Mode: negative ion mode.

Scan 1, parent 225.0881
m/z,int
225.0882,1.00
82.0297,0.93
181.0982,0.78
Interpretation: Composition C10H13N2O4-; not identified further. Class: Carboxylic acids and derivatives.
Peak formulas, by exact mass: 225.0882 = C10H13N2O4- precursor; 181.0982 = C9H13N2O2- (CO2 lost); 82.0297 = C4H4NO-

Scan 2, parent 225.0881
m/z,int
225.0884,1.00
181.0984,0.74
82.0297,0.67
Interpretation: Composition C10H13N2O4-; not identified further. Class: Carboxylic acids and derivatives.
Peak formulas, by exact mass: 225.0884 = C10H13N2O4- precursor; 181.0984 = C9H13N2O2- (CO2 lost); 82.0297 = C4H4NO-

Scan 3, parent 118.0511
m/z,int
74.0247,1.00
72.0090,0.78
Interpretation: Best structure, with high confidence: threonine, CC(O)C(N)C(=O)O (C4H9NO3, [M-H]-). Class: Carboxylic acids and derivatives.
Chance of each structure for C4H9NO3 [M-H]-: 93% threonine, CC(O)C(N)C(=O)O; 7% something else
Peak formulas, by exact mass: 74.0247 = C2H4NO2- glycinate; 72.0090 = C2H2NO2- (C2H6O lost)

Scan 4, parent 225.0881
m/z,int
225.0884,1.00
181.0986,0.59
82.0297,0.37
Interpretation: Composition C10H13N2O4-; not identified further. Class: Carboxylic acids and derivatives.
Peak formulas, by exact mass: 225.0884 = C10H13N2O4- precursor; 181.0986 = C9H13N2O2- (CO2 lost); 82.0297 = C4H4NO-

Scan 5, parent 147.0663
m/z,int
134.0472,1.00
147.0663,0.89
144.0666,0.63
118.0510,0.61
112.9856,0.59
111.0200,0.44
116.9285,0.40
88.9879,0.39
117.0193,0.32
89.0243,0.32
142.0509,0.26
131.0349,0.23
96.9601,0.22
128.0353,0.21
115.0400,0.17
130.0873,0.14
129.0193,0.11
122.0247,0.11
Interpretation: Composition C6H11O4-; not identified further. Some main peaks are unassigned, so the spectrum may be mixed.

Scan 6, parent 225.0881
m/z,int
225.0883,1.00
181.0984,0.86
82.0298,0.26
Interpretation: Composition C10H13N2O4-; not identified further. Class: Carboxylic acids and derivatives.
Peak formulas, by exact mass: 225.0883 = C10H13N2O4- precursor; 181.0984 = C9H13N2O2- (CO2 lost); 82.0298 = C4H4NO-

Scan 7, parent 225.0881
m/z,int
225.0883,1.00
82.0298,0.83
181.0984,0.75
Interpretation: Composition C10H13N2O4-; not identified further. Class: Carboxylic acids and derivatives.
Peak formulas, by exact mass: 225.0883 = C10H13N2O4- precursor; 181.0984 = C9H13N2O2- (CO2 lost); 82.0298 = C4H4NO-

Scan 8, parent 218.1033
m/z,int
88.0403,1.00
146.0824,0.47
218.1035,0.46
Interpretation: Best structure, with high confidence: pantothenic acid, CC(C)(CO)C(O)C(=O)NCCC(=O)O (C9H17NO5, [M-H]-). Class: Organooxygen compounds.
Chance of each structure for C9H17NO5 [M-H]-: 97% pantothenic acid, CC(C)(CO)C(O)C(=O)NCCC(=O)O; 3% something else
Peak formulas, by exact mass: 218.1035 = C9H16NO5- precursor; 146.0824 = C6H12NO3- (C3H4O2 lost); 88.0403 = C3H6NO2-

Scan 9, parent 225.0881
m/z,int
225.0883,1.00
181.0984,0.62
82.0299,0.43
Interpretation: Composition C10H13N2O4-; not identified further. Class: Carboxylic acids and derivatives.
Peak formulas, by exact mass: 225.0883 = C10H13N2O4- precursor; 181.0984 = C9H13N2O2- (CO2 lost); 82.0299 = C4H4NO-

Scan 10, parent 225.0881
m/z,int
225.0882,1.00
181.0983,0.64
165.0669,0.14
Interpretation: Composition C10H13N2O4-; not identified further.
Peak formulas, by exact mass: 225.0882 = C10H13N2O4- precursor; 181.0983 = C9H13N2O2- (CO2 lost); 165.0669 = C8H9N2O2- (C2H4O2 lost)

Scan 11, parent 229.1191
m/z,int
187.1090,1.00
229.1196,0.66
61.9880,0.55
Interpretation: Ion formula probably C10H17N2O4-. Class: Carboxylic acids and derivatives.
Peak formulas, by exact mass: 229.1196 = C10H17N2O4- precursor; 187.1090 = C8H15N2O3- (C2H2O lost)

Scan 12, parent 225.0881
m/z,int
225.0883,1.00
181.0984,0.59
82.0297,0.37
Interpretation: Composition C10H13N2O4-; not identified further. Class: Carboxylic acids and derivatives.
Peak formulas, by exact mass: 225.0883 = C10H13N2O4- precursor; 181.0984 = C9H13N2O2- (CO2 lost); 82.0297 = C4H4NO-

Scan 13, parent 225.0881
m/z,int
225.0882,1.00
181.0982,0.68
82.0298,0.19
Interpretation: Composition C10H13N2O4-; not identified further. Class: Carboxylic acids and derivatives.
Peak formulas, by exact mass: 225.0882 = C10H13N2O4- precursor; 181.0982 = C9H13N2O2- (CO2 lost); 82.0298 = C4H4NO-

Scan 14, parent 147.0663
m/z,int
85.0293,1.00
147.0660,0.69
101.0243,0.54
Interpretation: Ion C6H11O4-, likely [M-H]- of C6H12O4; structure open.
Chance of each structure for C6H12O4 [M-H]-: 12% Abequose, CC1OC(O)C(O)CC1O; 10% deoxyquinovose, CC(O)C(O)C(O)CC=O; 6% 2-methoxy-5-methyloxolane-3,4-diol, COC1OC(C)C(O)C1O; 4% 2,3,4-trihydroxy-2-methylpentanal, CC(O)C(O)C(C)(O)C=O; 68% something else
Peak formulas, by exact mass: 147.0660 = C6H11O4- precursor; 101.0243 = C4H5O3- (C2H6O lost); 85.0293 = C4H5O2- (C2H6O2 lost)

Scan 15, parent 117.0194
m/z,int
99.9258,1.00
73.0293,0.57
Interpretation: Ion C4H5O4-, likely [M-H]- of C4H6O4; structure open.
